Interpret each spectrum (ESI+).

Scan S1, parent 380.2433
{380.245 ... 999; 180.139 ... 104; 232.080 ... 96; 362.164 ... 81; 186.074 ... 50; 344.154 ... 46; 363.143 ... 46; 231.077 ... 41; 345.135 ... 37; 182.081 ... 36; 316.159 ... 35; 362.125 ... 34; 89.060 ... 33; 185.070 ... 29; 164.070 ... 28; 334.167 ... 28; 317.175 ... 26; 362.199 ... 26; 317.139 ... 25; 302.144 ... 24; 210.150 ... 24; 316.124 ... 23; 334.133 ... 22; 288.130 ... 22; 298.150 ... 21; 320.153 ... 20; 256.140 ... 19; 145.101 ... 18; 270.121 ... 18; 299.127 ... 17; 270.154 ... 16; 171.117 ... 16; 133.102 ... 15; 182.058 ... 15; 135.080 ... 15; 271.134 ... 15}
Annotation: Fragments with one fitting formula: 171.117 C13H15+, 135.080 C9H11O+, 89.060 C4H9O2+. Commonly read as 89.060 (polyethylene glycol unit), though other structures fit. Eluted at 4.9 min.

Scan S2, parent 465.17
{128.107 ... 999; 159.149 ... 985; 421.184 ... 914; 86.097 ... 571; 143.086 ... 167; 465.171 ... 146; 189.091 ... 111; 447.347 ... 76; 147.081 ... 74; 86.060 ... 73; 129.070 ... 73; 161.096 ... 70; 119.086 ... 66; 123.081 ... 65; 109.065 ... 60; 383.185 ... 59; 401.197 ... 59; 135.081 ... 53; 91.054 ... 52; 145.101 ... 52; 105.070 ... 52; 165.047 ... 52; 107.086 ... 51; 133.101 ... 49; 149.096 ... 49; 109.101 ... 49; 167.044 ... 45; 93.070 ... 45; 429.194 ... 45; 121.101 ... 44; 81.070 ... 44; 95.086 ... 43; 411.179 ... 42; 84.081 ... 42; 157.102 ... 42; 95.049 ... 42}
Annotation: Fragments with one fitting formula: 159.149 C8H19N2O+, 143.086 C11H11+, 129.070 C10H9+, 128.107 C7H14NO+, 123.081 C8H11O+, 119.086 C9H11+, 86.097 C5H12N+, 86.060 C4H8NO+. Commonly read as 86.097 (leucine or isoleucine immonium), though other structures fit. Eluted at 6.3 min.

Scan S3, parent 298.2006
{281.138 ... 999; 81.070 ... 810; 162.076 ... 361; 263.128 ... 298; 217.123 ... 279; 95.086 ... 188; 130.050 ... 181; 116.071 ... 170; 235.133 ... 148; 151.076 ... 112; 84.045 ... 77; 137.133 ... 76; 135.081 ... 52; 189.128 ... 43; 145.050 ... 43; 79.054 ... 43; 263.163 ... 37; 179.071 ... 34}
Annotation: Fragments with one fitting formula: 137.133 C10H17+, 135.081 C9H11O+, 130.050 C5H8NO3+, 116.071 C5H10NO2+, 95.086 C7H11+, 84.045 C4H6NO+, 81.070 C6H9+. Eluted at 6.3 min.

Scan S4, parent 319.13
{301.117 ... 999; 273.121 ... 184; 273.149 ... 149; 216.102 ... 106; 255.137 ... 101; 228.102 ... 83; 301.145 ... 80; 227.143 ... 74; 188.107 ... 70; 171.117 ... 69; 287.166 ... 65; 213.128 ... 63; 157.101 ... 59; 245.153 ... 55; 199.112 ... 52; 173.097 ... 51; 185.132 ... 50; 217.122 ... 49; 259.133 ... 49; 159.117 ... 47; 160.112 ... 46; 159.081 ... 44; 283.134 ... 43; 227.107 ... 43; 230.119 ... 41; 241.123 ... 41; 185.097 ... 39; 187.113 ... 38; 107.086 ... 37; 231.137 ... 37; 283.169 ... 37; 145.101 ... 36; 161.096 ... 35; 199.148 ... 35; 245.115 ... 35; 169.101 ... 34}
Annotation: Probably not a sample metabolite as such: calcium adduct ion, CaC13H24N2O3Na+. Eluted at 5.2 min.

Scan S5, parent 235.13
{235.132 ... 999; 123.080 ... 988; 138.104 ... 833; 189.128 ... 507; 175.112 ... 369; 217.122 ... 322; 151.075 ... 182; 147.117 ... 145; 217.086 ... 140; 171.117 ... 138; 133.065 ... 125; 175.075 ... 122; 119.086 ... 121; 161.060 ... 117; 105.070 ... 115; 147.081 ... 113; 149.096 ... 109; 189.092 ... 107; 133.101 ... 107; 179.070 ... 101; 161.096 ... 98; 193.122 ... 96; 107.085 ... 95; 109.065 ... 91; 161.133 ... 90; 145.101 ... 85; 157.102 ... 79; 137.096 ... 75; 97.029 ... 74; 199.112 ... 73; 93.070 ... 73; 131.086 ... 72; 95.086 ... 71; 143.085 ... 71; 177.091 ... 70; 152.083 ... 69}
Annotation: Fragments with one fitting formula: 137.096 C9H13O+, 123.080 C8H11O+, 109.065 C7H9O+, 107.085 C8H11+, 97.029 C5H5O2+, 95.086 C7H11+, 93.070 C7H9+. Eluted at 6.1 min.

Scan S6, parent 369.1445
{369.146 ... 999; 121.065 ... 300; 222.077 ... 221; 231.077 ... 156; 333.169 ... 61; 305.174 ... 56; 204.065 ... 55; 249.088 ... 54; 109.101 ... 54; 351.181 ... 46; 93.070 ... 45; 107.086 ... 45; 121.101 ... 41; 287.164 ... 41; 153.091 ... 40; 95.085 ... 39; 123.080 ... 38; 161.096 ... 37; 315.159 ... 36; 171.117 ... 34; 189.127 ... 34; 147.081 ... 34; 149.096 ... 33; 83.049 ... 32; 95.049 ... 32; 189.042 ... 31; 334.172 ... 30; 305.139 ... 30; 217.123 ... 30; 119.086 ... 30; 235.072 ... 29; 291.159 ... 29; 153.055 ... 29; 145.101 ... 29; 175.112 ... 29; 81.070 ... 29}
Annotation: Fragments with one fitting formula: 171.117 C13H15+, 153.091 C9H13O2+, 123.080 C8H11O+, 121.065 C8H9O+, 109.101 C8H13+, 107.086 C8H11+, 95.085 C7H11+, 93.070 C7H9+. Eluted at 6.8 min.

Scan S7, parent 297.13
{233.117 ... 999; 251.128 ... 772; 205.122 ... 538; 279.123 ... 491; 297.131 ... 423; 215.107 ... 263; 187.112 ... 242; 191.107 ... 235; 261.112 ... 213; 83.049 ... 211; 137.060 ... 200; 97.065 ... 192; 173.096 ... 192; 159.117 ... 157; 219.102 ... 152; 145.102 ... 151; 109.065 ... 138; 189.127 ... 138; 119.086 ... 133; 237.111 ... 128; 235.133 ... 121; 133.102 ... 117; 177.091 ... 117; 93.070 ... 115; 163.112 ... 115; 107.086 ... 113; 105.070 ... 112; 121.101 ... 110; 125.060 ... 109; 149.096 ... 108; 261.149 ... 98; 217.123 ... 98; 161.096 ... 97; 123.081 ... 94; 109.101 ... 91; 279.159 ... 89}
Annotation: Fragments with one fitting formula: 159.117 C12H15+, 119.086 C9H11+, 109.065 C7H9O+, 107.086 C8H11+, 105.070 C8H9+, 97.065 C6H9O+, 93.070 C7H9+, 83.049 C5H7O+. Eluted at 5.3 min.

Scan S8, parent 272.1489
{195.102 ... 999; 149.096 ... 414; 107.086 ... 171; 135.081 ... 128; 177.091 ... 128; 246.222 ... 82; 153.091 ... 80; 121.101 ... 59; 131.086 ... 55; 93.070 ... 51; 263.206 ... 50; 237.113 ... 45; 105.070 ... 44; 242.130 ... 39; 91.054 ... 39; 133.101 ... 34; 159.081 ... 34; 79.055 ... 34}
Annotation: Fragments with one fitting formula: 149.096 C10H13O+, 135.081 C9H11O+, 131.086 C10H11+, 107.086 C8H11+, 93.070 C7H9+. Eluted at 5.8 min.

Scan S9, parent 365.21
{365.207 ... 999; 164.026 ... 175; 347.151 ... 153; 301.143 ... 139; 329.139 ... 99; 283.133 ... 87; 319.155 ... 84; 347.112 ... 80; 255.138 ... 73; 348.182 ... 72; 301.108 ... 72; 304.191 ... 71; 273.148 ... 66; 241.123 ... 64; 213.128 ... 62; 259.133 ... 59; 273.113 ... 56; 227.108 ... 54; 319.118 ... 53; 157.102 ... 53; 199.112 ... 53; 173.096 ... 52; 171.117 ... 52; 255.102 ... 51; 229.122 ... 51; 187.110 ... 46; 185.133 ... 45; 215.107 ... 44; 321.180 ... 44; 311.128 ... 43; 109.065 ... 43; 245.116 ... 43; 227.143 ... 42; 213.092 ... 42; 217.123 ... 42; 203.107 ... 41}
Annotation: Fragments with one fitting formula: 171.117 C13H15+, 109.065 C7H9O+. Eluted at 4.7 min.

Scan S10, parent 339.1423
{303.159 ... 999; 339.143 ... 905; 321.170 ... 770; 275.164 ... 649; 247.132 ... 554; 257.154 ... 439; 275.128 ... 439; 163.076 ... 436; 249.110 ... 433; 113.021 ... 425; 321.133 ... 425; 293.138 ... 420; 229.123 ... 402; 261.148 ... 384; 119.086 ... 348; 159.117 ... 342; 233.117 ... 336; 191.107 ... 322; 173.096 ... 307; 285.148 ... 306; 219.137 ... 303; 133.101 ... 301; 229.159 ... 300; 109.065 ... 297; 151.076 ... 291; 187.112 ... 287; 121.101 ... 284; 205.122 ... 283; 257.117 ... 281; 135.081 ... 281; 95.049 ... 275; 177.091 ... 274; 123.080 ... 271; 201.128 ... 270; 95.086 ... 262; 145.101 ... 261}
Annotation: Fragments with one fitting formula: 159.117 C12H15+, 135.081 C9H11O+, 123.080 C8H11O+, 119.086 C9H11+, 109.065 C7H9O+, 95.086 C7H11+, 95.049 C6H7O+. Eluted at 6.1 min.

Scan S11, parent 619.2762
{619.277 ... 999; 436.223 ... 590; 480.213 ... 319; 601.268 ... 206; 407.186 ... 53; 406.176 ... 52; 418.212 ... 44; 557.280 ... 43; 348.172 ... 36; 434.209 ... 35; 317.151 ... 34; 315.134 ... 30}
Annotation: No confident match or formula. Eluted at 6.2 min.

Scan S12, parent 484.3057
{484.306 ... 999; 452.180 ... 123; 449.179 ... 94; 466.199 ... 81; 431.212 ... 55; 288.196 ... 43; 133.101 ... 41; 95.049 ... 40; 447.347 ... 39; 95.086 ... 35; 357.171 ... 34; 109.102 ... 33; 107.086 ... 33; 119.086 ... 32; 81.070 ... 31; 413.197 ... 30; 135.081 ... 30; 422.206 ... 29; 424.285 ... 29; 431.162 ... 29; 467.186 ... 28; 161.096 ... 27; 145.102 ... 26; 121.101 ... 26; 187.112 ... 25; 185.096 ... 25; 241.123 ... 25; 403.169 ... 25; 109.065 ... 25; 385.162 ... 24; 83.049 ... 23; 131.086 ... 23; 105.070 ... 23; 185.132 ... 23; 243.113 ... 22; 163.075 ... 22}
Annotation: Fragments with one fitting formula: 135.081 C9H11O+, 119.086 C9H11+, 109.102 C8H13+, 109.065 C7H9O+, 107.086 C8H11+, 95.086 C7H11+, 95.049 C6H7O+, 81.070 C6H9+. Eluted at 6.3 min.

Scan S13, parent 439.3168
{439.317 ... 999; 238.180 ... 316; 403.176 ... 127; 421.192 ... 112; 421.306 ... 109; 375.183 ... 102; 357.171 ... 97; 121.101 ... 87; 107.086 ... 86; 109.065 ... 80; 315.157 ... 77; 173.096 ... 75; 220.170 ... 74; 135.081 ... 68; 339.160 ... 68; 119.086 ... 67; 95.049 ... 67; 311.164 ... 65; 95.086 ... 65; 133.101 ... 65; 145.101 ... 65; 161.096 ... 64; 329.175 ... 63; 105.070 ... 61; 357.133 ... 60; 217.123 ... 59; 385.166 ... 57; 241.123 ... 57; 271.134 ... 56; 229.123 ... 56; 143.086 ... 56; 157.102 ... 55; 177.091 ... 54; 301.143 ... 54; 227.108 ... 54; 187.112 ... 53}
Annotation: Fragments with one fitting formula: 143.086 C11H11+, 135.081 C9H11O+, 119.086 C9H11+, 109.065 C7H9O+, 107.086 C8H11+, 105.070 C8H9+, 95.086 C7H11+, 95.049 C6H7O+. Eluted at 5.9 min.

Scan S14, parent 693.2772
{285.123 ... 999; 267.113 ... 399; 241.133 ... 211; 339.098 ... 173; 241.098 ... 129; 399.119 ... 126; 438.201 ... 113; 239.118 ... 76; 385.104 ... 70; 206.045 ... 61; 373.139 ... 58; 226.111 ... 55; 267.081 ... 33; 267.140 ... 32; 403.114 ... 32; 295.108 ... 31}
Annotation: No annotation. Eluted at 6.6 min.

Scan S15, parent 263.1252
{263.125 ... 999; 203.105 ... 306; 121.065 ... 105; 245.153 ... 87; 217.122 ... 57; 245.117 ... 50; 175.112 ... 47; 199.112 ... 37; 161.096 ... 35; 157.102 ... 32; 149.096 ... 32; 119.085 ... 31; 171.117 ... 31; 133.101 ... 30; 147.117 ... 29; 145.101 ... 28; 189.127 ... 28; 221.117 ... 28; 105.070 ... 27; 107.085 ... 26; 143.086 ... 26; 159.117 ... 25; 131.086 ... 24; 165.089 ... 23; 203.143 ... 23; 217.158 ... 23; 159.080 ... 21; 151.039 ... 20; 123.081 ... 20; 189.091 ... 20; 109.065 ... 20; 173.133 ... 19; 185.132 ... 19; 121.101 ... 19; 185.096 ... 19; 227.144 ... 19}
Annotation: Fragments with one fitting formula: 149.096 C10H13O+, 147.117 C11H15+, 123.081 C8H11O+, 121.065 C8H9O+, 119.085 C9H11+, 109.065 C7H9O+, 107.085 C8H11+, 105.070 C8H9+. Eluted at 6.0 min.

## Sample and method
Source given for the study: environmental samples
MS platform: Q Exactive
Study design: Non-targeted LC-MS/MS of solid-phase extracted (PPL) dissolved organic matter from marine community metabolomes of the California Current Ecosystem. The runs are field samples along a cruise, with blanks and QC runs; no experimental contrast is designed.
Sample: extract: PPL solid-phase extraction, methanol elution; material: seawater dissolved organic matter; method: C18 reverse phase, positive ESI, Q Exactive; latitude and longitude as deposited: 34.85 N, 121.52 W
Title: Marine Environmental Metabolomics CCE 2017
